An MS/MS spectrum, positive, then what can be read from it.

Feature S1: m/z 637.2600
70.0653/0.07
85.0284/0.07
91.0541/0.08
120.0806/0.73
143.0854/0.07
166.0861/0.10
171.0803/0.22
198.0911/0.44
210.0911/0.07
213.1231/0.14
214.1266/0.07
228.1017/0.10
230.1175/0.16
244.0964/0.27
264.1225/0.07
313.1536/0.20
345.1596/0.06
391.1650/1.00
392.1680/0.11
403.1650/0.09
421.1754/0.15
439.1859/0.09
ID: Precursor loses C12H20O10 to 313.1536. Small ions: 143.0854 C11H11+, 120.0806 C8H10N+, 91.0541 C7H7+, 85.0284 C4H5O2+, 70.0653 C4H8N+. Retention 2.7 min.

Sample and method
Sample origin: Homo sapiens
Acquired on: Q Exactive
Study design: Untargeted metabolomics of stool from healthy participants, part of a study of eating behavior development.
Extract: ethanol-water (9:1)
Clinical group: healthy
Material: stool
Method: C18 RP-UHPLC, Q Exactive, positive mode
Dataset: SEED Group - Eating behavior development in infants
Tags: Metabolomics
